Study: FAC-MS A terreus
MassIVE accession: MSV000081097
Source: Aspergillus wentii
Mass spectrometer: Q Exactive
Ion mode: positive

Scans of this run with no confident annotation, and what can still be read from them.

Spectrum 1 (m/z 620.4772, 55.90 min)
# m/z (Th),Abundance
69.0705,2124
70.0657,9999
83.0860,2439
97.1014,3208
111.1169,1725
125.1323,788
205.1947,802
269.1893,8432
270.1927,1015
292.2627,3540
Small ions: 125.1323 C9H17+, 111.1169 C8H15+, 97.1014 C7H13+. No formula scored well. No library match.

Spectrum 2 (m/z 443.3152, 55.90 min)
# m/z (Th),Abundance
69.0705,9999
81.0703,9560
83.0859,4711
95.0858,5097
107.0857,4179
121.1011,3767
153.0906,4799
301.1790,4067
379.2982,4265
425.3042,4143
Small ions: 107.0857 C8H11+, 95.0858 C7H11+. No formula scored well. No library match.

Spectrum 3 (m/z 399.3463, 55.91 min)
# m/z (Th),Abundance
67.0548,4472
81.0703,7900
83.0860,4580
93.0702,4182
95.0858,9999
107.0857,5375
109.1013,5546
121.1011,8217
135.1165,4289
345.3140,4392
Small ions: 135.1165 C10H15+, 109.1013 C8H13+, 107.0857 C8H11+, 95.0858 C7H11+, 93.0702 C7H9+. No formula scored well. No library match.

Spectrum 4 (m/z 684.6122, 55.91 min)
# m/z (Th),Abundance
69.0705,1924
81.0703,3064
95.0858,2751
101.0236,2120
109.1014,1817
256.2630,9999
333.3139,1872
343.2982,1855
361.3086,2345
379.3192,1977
Small ions: 109.1014 C8H13+, 101.0236 C4H5O3+, 95.0858 C7H11+. No formula scored well. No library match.

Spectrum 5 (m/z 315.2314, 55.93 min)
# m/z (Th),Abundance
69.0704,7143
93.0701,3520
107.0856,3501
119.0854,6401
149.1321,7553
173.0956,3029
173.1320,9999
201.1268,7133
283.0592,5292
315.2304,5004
Small ions: 173.1320 C13H17+, 149.1321 C11H17+, 119.0854 C9H11+, 107.0856 C8H11+, 93.0701 C7H9+. No formula scored well. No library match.

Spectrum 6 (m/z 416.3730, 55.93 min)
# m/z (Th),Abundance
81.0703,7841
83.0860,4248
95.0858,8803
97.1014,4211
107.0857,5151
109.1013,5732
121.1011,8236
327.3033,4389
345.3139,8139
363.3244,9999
Small ions: 109.1013 C8H13+, 107.0857 C8H11+, 97.1014 C7H13+, 95.0858 C7H11+. No formula scored well. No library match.

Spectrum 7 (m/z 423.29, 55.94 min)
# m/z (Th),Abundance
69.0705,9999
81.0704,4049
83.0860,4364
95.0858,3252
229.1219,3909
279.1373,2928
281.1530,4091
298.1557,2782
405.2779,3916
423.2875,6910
Small ions: 95.0858 C7H11+. No formula scored well. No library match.

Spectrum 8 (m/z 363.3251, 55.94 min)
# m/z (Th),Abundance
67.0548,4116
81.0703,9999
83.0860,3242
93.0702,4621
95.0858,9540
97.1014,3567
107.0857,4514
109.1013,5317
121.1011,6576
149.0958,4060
Small ions: 149.0958 C10H13O+, 109.1013 C8H13+, 107.0857 C8H11+, 97.1014 C7H13+, 95.0858 C7H11+, 93.0702 C7H9+. No formula scored well. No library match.

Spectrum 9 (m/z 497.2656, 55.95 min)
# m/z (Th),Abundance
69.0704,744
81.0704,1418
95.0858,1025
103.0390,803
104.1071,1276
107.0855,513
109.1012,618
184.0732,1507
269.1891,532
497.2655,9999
Small ions: 109.1012 C8H13+, 107.0855 C8H11+, 104.1071 C5H14NO+, 103.0390 C4H7O3+, 95.0858 C7H11+. Commonly read as 104.1071 (choline), though other structures fit. No formula scored well. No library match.

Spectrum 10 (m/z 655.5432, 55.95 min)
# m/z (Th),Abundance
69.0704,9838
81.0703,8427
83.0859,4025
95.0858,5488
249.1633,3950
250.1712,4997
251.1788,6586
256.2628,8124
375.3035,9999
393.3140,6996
Small ions: 95.0858 C7H11+. No formula scored well. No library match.

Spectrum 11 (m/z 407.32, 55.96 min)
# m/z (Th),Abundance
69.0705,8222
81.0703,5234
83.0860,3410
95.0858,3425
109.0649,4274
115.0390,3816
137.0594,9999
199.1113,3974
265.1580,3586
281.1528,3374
Small ions: 137.0594 C8H9O2+, 115.0390 C5H7O3+, 109.0649 C7H9O+, 95.0858 C7H11+. No formula scored well. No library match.

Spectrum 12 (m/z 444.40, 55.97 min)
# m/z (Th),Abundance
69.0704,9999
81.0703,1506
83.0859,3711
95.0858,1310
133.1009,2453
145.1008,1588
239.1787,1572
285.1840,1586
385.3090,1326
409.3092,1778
Small ions: 145.1008 C11H13+, 133.1009 C10H13+, 95.0858 C7H11+. No formula scored well. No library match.

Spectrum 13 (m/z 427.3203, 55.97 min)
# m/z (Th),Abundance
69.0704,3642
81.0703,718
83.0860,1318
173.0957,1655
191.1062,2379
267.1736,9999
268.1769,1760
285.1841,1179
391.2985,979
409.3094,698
No formula scored well. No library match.

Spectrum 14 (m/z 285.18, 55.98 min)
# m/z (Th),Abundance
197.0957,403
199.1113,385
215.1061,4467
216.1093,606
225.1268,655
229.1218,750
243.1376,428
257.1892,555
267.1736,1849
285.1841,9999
No formula scored well. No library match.

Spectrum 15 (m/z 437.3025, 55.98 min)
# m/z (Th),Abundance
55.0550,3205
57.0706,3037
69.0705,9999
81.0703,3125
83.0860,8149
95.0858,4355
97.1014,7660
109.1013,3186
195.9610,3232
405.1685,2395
Small ions: 109.1013 C8H13+, 97.1014 C7H13+, 95.0858 C7H11+. No formula scored well. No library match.
